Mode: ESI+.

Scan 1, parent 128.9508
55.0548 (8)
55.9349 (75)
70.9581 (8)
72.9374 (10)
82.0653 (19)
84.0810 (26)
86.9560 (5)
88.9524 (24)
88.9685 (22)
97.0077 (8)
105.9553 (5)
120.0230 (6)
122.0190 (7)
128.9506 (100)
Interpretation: Reads as inorganic or metal-containing ion. Retention time: 168 s.

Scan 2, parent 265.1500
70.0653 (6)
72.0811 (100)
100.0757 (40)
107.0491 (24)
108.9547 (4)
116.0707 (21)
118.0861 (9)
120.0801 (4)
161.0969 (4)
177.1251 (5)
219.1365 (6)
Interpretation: Tentative formulas, best first: C9H21N4O5+ (79% of fragment height). Top candidate: [M+H]+ of C9H20N4O5. Under C9H21N4O5+: assigned ions: 120.0801 C8H10N+, 118.0861 C5H12NO2+, 116.0707 C5H10NO2+, 107.0491 C7H7O+, 100.0757 C5H10NO+, 72.0811 C4H10N+, 70.0653 C4H8N+. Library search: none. Retention time: 170 s.

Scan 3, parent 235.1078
147.0916 (17) C9H11N2+ loss of C3H4O3
161.1074 (6) C10H13N2+ loss of C2H2O3
173.0714 (5) C10H9N2O+ loss of C2H6O2
189.1023 (16) C11H13N2O+ loss of CH2O2
191.0813 (67) C10H11N2O2+ loss of C2H4O
192.0840 (3)
217.0972 (87) C12H13N2O2+ loss of H2O
218.1010 (6)
235.1076 (100) precursor
Interpretation: [M+H]+ of C12H14N2O3; best candidate, uncertain: 4-(2-hydroxyethyl)-6,7-dimethyl-1H-quinoxaline-2,3-dione, Cc1cc2[nH]c(=O)c(=O)n(CCO)c2cc1C. Retention time: 173 s.
Possible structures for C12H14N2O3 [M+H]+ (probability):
- 4-(2-hydroxyethyl)-6,7-dimethyl-1H-quinoxaline-2,3-dione, Cc1cc2[nH]c(=O)c(=O)n(CCO)c2cc1C: 56%
- none of these: 44%

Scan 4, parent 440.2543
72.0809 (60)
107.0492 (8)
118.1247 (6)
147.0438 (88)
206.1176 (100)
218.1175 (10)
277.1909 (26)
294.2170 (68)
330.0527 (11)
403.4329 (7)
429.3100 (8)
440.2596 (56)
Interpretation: Tentative formulas, best first: C25H34N3O4+ (80% of fragment height). Top candidate: [M+H]+ of C25H33N3O4. Under C25H34N3O4+: peaks explained: 294.2170 C16H28N3O2+, 277.1909 C16H25N2O2+, 218.1175 C13H16NO2+, 206.1176 C12H16NO2+, 147.0438 C9H7O2+, 107.0492 C7H7O+, 72.0809 C4H10N+. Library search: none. Retention time: 174 s.

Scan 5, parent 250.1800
54.9225 (5)
55.0547 (9) C4H7+ loss of C11H17NO2
69.9773 (5)
101.0596 (11) C5H9O2+ loss of C10H15N
150.1280 (58) C10H16N+ loss of C5H8O2
158.9634 (6)
221.0105 (6)
250.1796 (100) precursor
Interpretation: Best ion formula, uncertain: C15H24NO2+. Retention time: 174 s.

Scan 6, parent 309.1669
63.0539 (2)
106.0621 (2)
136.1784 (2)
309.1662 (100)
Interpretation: Best ion formula, uncertain: C15H26NaO5+. This scan alone may not settle the call. Retention time: 176 s.

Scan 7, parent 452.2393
58.9473 (2)
84.0812 (4)
86.0966 (24) C5H12N+
100.0757 (43) C5H10NO+
136.8716 (3)
146.0811 (100) C6H12NO3+
156.0655 (4)
241.1551 (4) C12H21N2O3+
259.1650 (55) C12H23N2O4+ loss of C10H11NO3
260.1707 (3)
287.1595 (5) C13H23N2O5+ loss of C9H11NO2
Interpretation: Ion C22H34N3O7+, likely [M+H]+ of C22H33N3O7; structure open. Likely class: Carboxylic acids and derivatives. Retention time: 180 s.

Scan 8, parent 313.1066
70.9943 (3)
105.9908 (3)
107.0488 (4)
149.0598 (100) C9H9O2+ loss of C9H8O3
165.0546 (8) C9H9O3+ loss of C9H8O2
313.1071 (20) precursor
Interpretation: Best ion formula, uncertain: C18H17O5+. Retention time: 181 s.

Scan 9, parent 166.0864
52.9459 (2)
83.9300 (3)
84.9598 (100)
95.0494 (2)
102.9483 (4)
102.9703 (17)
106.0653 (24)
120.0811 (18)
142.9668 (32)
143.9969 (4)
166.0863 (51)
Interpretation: Composition C9H12NO2+; not identified further. Much of the strong signal is not assigned to this ion. Retention time: 182 s.

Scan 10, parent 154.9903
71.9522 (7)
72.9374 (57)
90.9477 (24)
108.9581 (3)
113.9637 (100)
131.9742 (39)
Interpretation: Reads as inorganic or metal-containing ion. Retention time: 182 s.

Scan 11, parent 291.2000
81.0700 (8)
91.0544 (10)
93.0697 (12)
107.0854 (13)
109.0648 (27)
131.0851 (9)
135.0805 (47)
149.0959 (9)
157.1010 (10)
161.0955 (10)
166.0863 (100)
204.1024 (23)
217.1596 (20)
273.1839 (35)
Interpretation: By mass alone: 91.0544 C7H7+, 81.0700 C6H9+. No formula scored well. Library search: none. Retention time: 183 s.

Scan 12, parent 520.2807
107.0491 (20) C7H7O+
112.1120 (14) C7H14N+
149.0596 (6) C9H9O2+
195.1763 (3)
206.1177 (100) C12H16NO2+
207.1202 (5)
220.1340 (23) C13H18NO2+
277.1902 (15) C16H25N2O2+
282.7695 (4)
300.8550 (3)
425.2427 (25) C25H33N2O4+ loss of C5H5NO
480.3632 (4)
494.9979 (4)
520.2813 (36) precursor
Interpretation: Best ion formula, uncertain: C30H38N3O5+. This scan alone may not settle the call. Retention time: 184 s.

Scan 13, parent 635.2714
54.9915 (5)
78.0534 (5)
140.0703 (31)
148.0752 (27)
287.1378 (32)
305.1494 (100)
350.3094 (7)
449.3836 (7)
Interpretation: Ion C31H41N2O12+, likely [M+H]+ of C31H40N2O12; structure open. The selected precursor is its M+2 isotope peak. Retention time: 184 s.

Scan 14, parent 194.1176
58.0656 (22) C3H8N+ loss of C8H8O2
71.9522 (5)
91.0543 (2)
95.0486 (1)
107.0488 (2)
111.0798 (1)
111.9680 (2)
112.9783 (2)
135.0440 (65) C8H7O2+ loss of C3H9N
184.9579 (1)
194.1174 (100) precursor
Interpretation: Tentatively (4-carboxyphenyl)methyl-trimethylazanium, C[N+](C)(C)Cc1ccc(C(=O)O)cc1 or a related isomer (C11H16NO2, [M]+). Retention time: 187 s.
Possible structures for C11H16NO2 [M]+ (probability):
- (4-carboxyphenyl)methyl-trimethylazanium, C[N+](C)(C)Cc1ccc(C(=O)O)cc1: 50%
- (3-carboxyphenyl)methyl-trimethylazanium, C[N+](C)(C)Cc1cccc(C(=O)O)c1: 6%
- none of these: 44%

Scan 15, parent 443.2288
60.0562 (6)
72.0811 (38) C4H10N+
97.0761 (7) C5H9N2+
114.1025 (58) C5H12N3+
131.1290 (27) C5H15N4+
207.1949 (4)
225.0922 (6)
267.1026 (4) C17H15O3+ loss of C6H16N4O2
272.0911 (5) C15H14NO4+ loss of C8H17N3O
303.1348 (4) C16H19N2O4+ loss of C7H12N2O
318.0971 (14) C14H14N4O5+•
324.9077 (4)
350.3932 (3)
443.2282 (100) precursor
Interpretation: Ion C23H31N4O5+, likely [M+H]+ of C23H30N4O5; structure open. Retention time: 187 s.

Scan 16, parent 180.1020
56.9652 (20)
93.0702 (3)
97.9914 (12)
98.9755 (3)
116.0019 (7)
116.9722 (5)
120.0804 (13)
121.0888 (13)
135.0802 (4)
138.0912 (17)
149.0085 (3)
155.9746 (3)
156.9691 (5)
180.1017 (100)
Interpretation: Composition C10H14NO2+; not identified further. Retention time: 189 s.

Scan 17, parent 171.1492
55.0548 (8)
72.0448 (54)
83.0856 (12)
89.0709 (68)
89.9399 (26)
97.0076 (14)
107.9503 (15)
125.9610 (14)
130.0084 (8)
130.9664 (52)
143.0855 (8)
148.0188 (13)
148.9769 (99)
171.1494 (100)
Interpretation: Best ion formula, uncertain: C9H19N2O+. Retention time: 190 s.

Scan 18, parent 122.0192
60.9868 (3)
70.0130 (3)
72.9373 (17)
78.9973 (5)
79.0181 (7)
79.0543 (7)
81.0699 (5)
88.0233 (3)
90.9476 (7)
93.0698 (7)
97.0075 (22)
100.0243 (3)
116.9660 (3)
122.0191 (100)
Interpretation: No formula scored well. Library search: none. Retention time: 192 s.

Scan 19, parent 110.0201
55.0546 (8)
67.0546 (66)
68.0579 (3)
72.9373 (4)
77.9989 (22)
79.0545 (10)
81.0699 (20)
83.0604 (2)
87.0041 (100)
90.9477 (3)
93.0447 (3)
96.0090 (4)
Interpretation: Probably not a sample metabolite as such: magnesium adduct ion, MgC2H4N3O+. This scan alone may not settle the call. Retention time: 192 s.

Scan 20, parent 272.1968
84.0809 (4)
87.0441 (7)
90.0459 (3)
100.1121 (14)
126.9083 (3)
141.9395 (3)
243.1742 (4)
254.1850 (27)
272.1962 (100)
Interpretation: Best ion formula, uncertain: C13H26N3O3+. Retention time: 193 s.

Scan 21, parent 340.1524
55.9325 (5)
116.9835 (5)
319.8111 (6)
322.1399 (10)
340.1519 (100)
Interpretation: Best ion formula, uncertain: C18H23NNaO4+. This scan alone may not settle the call. Retention time: 193 s.

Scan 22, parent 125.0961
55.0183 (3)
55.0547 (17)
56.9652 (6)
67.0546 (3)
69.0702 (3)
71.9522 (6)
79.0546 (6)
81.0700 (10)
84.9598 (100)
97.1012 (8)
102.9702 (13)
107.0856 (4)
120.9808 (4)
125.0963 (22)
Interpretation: Ion C8H13O+, likely [M+H]+ of C8H12O; structure open. Much of the strong signal is not assigned to this ion. Retention time: 196 s.

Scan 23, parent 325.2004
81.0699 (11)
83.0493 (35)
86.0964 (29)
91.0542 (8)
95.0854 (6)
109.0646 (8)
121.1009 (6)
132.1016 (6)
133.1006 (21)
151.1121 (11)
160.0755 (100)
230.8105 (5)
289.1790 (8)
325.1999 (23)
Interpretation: By mass alone: 151.1121 C10H15O+, 133.1006 C10H13+, 132.1016 C6H14NO2+, 121.1009 C9H13+, 109.0646 C7H9O+, 95.0854 C7H11+, 91.0542 C7H7+, 86.0964 C5H12N+, 83.0493 C5H7O+, 81.0699 C6H9+. Commonly read as 86.0964 (leucine or isoleucine immonium), though other structures fit. No formula scored well. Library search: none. Retention time: 198 s.

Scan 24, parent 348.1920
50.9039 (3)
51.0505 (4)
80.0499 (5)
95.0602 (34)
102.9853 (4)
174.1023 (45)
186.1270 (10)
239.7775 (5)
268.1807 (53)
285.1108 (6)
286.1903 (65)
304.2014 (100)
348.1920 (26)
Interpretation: Precursor loses CO2 to 304.2014. Tentative formulas, best first: C18H26N3O4+ (85% of fragment height). Top candidate: [M+H]+ of C18H25N3O4. Under C18H26N3O4+: assigned ions: 304.2014 C17H26N3O2+, 286.1903 C17H24N3O+, 268.1807 C17H22N3+, 186.1270 C13H16N+, 174.1023 C10H12N3+, 95.0602 C5H7N2+, 80.0499 C5H6N+. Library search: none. Retention time: 198 s.

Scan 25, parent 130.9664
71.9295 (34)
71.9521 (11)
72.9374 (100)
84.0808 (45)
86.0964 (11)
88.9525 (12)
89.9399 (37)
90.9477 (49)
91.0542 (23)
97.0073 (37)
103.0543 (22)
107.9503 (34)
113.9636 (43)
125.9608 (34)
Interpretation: Reads as inorganic or metal-containing ion. Retention time: 199 s.

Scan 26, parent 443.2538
84.0811 (5) C5H10N+
107.0490 (15) C7H7O+
109.9160 (4)
116.1066 (5) C6H14NO+
121.0646 (5) C8H9O+
130.1226 (46) C7H16NO+
149.0598 (4) C9H9O2+
206.1176 (100) C12H16NO2+
264.9201 (4)
277.1908 (24) C16H25N2O2+ loss of C9H10O3
278.1750 (9) C16H24NO3+ loss of C9H11NO2
279.2729 (4)
295.2008 (37) C16H27N2O3+ loss of C9H8O2
443.2562 (17) precursor
Interpretation: Ion C25H35N2O5+, likely [M+H]+ of C25H34N2O5; structure open. Retention time: 200 s.
Possible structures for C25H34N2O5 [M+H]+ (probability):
- O=C(CCc1ccc(O)cc1)NCCCN(CCCCO)C(=O)CCc1ccc(O)cc1 (in silico): 18%
- none of these: 82%

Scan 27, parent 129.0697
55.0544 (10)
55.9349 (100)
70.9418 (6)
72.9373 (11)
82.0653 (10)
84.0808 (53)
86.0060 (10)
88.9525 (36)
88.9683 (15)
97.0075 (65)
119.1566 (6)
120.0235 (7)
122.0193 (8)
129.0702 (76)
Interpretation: No formula scored well. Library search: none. Retention time: 202 s.

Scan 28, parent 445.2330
72.0810 (55) C4H10N+
114.0913 (2)
137.0596 (49) C8H9O2+
179.0702 (16) C10H11O3+
249.1594 (5) C14H21N2O2+ loss of C10H12O4
250.1436 (100) C14H20NO3+ loss of C10H13NO3
251.1470 (6)
267.1700 (75) C14H23N2O3+ loss of C10H10O3
268.1731 (5)
445.2329 (21) precursor
Interpretation: [M+H]+ of C24H32N2O6; best candidate, uncertain: JBIR-94, COc1cc(CCC(=O)NCCCCNC(=O)CCc2ccc(O)c(OC)c2)ccc1O. Likely class: Phenols. Retention time: 203 s.
Possible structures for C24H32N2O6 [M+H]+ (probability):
- JBIR-94, COc1cc(CCC(=O)NCCCCNC(=O)CCc2ccc(O)c(OC)c2)ccc1O: 70%
- none of these: 30%

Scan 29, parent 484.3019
101.1000 (5)
110.0714 (47) C5H8N3+
156.0770 (34) C6H10N3O2+
161.8536 (5)
201.1819 (5)
249.8623 (5)
256.0525 (5)
438.2925 (8)
455.7859 (5)
484.3011 (100) precursor
Interpretation: Ion C24H42N3O7+, likely [M+H]+ of C24H41N3O7; structure open. Retention time: 204 s.
Possible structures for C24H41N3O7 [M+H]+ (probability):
- CC(CCCCCCCCCC(=O)NC(Cc1cnc[nH]1)C(=O)O)OC1OC(C)C(O)CC1O (in silico): 11%
- none of these: 89%

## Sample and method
Organism or sample type: Mus musculus
MS platform: Q Exactive
Preparation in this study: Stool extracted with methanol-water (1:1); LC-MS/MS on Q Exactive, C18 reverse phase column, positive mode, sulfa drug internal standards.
Sample: treatment: BBS (control); sleep: sleep deprivation; time: post stress; latitude and longitude as deposited: 42.06 N, 87.67 W; method: C18 reverse phase, positive mode, Q Exactive; extract: methanol-water (1:1); material: stool; strain: C57BL/6N
Study: ONR Primary - Stool
Keywords: sleep, GNPS, ONR, Stool, Metabolomics
MassIVE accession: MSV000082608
